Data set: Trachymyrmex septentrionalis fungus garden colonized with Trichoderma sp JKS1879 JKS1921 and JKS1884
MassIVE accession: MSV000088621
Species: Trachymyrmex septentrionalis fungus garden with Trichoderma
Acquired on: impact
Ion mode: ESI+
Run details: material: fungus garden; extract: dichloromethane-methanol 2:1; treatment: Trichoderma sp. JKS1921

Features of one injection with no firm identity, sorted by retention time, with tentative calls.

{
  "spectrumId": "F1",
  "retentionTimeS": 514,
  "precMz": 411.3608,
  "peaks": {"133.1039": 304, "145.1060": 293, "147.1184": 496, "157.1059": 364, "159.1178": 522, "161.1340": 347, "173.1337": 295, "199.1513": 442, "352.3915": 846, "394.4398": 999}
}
The ion is C29H47O+. This scan alone may not settle the call. Some main peaks are unassigned, so the spectrum may be mixed.

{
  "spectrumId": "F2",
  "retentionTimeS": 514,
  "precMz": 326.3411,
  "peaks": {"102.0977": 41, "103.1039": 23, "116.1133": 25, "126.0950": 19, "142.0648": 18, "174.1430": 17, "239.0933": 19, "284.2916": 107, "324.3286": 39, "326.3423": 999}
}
The ion is C21H44NO+. This scan alone may not settle the call.

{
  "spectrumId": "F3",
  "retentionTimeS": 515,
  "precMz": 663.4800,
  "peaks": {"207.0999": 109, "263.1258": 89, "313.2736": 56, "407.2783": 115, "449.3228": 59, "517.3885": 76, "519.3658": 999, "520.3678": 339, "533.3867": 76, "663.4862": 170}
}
C37H68NaO8+; most likely C37H68O8 as [M+Na]+. No structure assigned.
Chance of each structure for C37H68O8 [M+Na]+: 0.08 CCCCC(CC)C(=O)OCC(COC(=O)C(CC)CCCC)(COC(=O)C(CC)CCCC)COC(=O)C(CC)CCCC | 0.05 [3-octanoyloxy-2,2-bis(octanoyloxymethyl)propyl] octanoate, CCCCCCCC(=O)OCC(COC(=O)CCCCCCC)(COC(=O)CCCCCCC)COC(=O)CCCCCCC | 0.87 not listed
Peak formulas, by exact mass: 207.0999 C10H16NaO3+ | 263.1258 C13H20NaO4+ | 313.2736 C19H37O3+ | 449.3228 C25H46NaO5+ | 517.3885 C30H54NaO5+ loss of C7H14O3 | 519.3658 C29H52NaO6+ loss of C8H16O2 | 533.3867 C30H54NaO6+ loss of C7H14O2 | 663.4862 C37H68NaO8+ precursor

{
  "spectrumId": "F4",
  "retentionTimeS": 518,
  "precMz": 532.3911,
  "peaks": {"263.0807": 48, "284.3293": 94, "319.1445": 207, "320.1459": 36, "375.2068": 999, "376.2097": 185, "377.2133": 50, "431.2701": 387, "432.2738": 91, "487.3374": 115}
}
Best ion formula, uncertain: C32H55NO3P+. This scan alone may not settle the call.

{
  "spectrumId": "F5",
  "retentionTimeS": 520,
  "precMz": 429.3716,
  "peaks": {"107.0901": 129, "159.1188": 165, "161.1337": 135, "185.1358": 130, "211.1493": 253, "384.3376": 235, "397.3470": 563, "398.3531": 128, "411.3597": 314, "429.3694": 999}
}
Precursor loses CH4O to 397.3470. By mass alone: 161.1337 C12H17+, 159.1188 C12H15+.

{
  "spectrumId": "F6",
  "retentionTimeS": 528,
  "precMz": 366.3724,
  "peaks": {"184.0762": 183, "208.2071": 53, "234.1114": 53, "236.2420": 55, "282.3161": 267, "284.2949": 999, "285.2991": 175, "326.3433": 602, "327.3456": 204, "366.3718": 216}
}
[M+H]+ of C24H47NO; probably N-cyclohexyloctadecanamide, CCCCCCCCCCCCCCCCCC(=O)NC1CCCCC1 or a near isomer. This scan alone may not settle the call.
Chance of each structure for C24H47NO [M+H]+: 0.73 N-cyclohexyloctadecanamide, CCCCCCCCCCCCCCCCCC(=O)NC1CCCCC1 | 0.27 not listed
Peak formulas, by exact mass: 208.2071 C14H26N+ loss of C10H22O | 282.3161 C19H40N+ loss of C5H8O | 284.2949 C18H38NO+ loss of C6H10 | 326.3433 C21H44NO+ loss of C3H4 | 366.3718 C24H48NO+ precursor

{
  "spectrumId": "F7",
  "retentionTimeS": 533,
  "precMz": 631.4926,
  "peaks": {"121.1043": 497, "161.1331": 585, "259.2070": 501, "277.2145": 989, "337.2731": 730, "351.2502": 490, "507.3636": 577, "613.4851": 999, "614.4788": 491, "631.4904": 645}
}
Precursor loses H2O to 613.4851. By mass alone: 161.1331 C12H17+. Candidate ion formulas, none certain: C34H67N2O8+ (score 0.13, explains 72%).

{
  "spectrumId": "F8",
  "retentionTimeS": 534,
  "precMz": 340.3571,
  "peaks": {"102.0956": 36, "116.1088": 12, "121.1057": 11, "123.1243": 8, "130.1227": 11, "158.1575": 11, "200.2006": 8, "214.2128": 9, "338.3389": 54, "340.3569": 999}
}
Best ion formula, uncertain: C22H46NO+. This scan alone may not settle the call.

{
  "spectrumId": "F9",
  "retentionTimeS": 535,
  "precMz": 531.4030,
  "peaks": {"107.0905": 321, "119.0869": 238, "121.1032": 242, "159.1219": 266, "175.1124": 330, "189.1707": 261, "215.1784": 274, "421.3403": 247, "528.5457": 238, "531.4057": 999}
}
The ion is C33H55O5+. This scan alone may not settle the call. Some main peaks are unassigned, so the spectrum may be mixed.

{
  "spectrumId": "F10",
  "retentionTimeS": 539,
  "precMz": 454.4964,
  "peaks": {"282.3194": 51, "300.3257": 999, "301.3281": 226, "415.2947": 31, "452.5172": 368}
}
Best ion formula, uncertain: C30H64NO+.
Peak formulas, by exact mass: 300.3257 C19H42NO+ loss of C11H22

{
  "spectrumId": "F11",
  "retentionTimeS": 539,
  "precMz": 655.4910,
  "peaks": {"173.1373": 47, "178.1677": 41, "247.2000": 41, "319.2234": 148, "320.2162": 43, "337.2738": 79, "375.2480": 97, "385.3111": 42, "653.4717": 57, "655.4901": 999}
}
Best ion formula, uncertain: C39H68NaO6+. This scan alone may not settle the call.

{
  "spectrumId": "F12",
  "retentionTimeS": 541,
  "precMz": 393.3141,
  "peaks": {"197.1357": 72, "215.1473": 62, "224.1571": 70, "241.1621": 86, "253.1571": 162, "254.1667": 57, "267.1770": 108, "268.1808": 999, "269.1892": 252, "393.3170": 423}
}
Best ion formula, uncertain: C28H41O+. This scan alone may not settle the call.

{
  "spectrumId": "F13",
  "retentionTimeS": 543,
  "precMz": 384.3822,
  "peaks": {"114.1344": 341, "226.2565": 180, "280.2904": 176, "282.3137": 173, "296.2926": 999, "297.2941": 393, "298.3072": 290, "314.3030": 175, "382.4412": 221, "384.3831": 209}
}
Best ion formula, uncertain: C24H50NO2+. Some main peaks are unassigned, so the spectrum may be mixed.

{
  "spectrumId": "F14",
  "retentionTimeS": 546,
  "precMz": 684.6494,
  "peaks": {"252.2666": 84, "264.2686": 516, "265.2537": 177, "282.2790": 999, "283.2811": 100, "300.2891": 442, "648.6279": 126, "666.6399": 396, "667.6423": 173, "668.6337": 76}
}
Tentatively the lipid Cer 42:0;O4 (C42H85NO5, [M+H]+).
Peak formulas, by exact mass: 264.2686 C18H34N+ | 265.2537 C18H33O+ | 282.2790 C18H36NO+ | 300.2891 C18H38NO2+ | 648.6279 C42H82NO3+ loss of 2 H2O | 666.6399 C42H84NO4+ loss of H2O

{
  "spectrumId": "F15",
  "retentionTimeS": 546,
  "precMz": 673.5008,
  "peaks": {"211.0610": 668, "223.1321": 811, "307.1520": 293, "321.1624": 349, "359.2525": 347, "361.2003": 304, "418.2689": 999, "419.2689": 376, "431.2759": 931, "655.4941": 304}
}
Precursor loses H2O to 655.4941.

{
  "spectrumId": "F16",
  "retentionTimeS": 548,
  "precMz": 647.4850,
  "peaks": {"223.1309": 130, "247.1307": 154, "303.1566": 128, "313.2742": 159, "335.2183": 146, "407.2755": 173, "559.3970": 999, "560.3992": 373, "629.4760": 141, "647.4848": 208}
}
Best ion formula, uncertain: C37H68NaO7+.
Peak formulas, by exact mass: 223.1309 C11H20NaO3+ | 247.1307 C13H20NaO3+ | 303.1566 C16H24NaO4+ | 313.2742 C19H37O3+ | 559.3970 C32H56NaO6+ loss of C5H12O | 629.4760 C37H66NaO6+ loss of H2O | 647.4848 C37H68NaO7+ precursor

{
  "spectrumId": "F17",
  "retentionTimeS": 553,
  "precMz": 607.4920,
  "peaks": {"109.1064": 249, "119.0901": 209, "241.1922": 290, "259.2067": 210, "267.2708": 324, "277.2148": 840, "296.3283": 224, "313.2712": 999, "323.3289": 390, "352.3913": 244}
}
Best ion formula, uncertain: C37H67O6+.

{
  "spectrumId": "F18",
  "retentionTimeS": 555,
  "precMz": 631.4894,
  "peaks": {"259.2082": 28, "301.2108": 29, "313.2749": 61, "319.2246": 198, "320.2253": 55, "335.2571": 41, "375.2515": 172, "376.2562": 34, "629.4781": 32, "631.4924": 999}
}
Best ion formula, uncertain: C37H68NaO6+.
Peak formulas, by exact mass: 259.2082 C18H27O+ | 313.2749 C19H37O3+ | 319.2246 C18H32NaO3+ | 335.2571 C19H36NaO3+ | 375.2515 C21H36NaO4+ | 631.4924 C37H68NaO6+ precursor

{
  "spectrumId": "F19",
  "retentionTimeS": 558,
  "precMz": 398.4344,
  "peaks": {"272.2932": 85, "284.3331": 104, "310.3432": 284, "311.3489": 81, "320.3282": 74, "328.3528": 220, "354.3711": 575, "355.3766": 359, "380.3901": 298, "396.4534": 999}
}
Best ion formula, uncertain: C26H56NO+. This scan alone may not settle the call. Some main peaks are unassigned, so the spectrum may be mixed.

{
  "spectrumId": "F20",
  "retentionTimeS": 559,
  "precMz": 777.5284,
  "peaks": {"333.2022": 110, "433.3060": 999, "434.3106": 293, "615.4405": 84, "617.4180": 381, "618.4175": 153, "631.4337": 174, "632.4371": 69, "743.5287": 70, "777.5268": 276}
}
Best ion formula, uncertain: C43H78KO9+. Another ion of the same compound would help confirm this.

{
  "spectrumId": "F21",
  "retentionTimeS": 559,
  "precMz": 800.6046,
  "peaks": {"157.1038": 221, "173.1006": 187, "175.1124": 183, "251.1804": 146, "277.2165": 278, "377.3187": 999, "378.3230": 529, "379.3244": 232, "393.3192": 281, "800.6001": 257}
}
Unknown.

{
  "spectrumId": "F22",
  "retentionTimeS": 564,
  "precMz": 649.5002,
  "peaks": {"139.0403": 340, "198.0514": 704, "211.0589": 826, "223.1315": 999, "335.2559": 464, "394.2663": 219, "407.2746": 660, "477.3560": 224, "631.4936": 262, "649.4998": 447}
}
Best ion formula, uncertain: C37H70NaO7+.
Peak formulas, by exact mass: 139.0403 C7H7O3+ | 211.0589 C8H12NaO5+ | 223.1315 C11H20NaO3+ | 335.2559 C19H36NaO3+ | 477.3560 C27H50NaO5+ loss of C10H20O2 | 631.4936 C37H68NaO6+ loss of H2O | 649.4998 C37H70NaO7+ precursor

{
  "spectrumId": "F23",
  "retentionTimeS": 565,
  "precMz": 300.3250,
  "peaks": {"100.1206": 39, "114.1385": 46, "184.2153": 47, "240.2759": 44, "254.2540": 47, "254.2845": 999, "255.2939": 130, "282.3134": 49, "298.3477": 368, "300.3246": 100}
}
Best ion formula, uncertain: C19H42NO+.
Peak formulas, by exact mass: 254.2845 C17H36N+ loss of C2H6O | 300.3246 C19H42NO+ precursor

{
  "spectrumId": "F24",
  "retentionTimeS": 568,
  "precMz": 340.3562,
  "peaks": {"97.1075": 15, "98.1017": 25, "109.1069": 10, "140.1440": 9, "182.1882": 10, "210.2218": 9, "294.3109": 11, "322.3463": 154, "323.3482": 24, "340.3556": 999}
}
Precursor loses H2O to 322.3463. Candidate ion formulas, none certain: C22H46NO+ (score 0.92, explains 46%). The first would be C22H45NO as [M+H]+. If C22H46NO+: assigned ions: 322.3463 C22H44N+, 210.2218 C14H28N+, 140.1440 C9H18N+.

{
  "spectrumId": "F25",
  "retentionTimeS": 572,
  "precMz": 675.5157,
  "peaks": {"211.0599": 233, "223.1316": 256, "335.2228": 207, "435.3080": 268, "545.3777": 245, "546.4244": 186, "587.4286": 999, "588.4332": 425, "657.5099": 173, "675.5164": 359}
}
Precursor loses H2O to 657.5099.

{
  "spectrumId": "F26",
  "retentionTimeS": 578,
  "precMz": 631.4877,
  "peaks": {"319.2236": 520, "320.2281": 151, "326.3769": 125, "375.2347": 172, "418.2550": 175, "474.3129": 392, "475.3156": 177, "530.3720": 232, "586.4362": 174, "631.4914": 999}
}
Best ion formula, uncertain: C37H68NaO6+. This scan alone may not settle the call. Some main peaks are unassigned, so the spectrum may be mixed.

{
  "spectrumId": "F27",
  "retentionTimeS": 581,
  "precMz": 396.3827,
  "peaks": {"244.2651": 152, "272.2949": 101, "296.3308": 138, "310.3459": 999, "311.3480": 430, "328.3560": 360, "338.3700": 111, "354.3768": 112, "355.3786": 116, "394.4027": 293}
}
Best ion formula, uncertain: C25H50NO2+. This scan alone may not settle the call.

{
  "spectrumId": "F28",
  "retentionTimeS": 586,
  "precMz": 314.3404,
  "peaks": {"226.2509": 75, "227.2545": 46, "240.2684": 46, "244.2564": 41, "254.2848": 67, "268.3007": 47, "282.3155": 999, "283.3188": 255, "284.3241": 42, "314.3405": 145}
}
Precursor loses CH4O to 282.3155. Candidate ion formulas, none certain: C20H44NO+ (score 0.40, explains 41%).

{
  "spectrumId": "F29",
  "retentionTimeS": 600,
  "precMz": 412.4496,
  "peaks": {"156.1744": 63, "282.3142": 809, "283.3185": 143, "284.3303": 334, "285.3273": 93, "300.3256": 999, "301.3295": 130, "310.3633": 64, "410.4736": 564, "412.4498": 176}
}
Best ion formula, uncertain: C27H58NO+. This scan alone may not settle the call.

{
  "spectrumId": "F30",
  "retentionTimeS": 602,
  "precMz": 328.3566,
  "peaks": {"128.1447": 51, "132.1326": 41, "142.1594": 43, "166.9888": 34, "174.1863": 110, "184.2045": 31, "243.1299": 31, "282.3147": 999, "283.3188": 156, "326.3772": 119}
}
Best ion formula, uncertain: C21H46NO+. This spectrum alone may not be enough to confirm it.
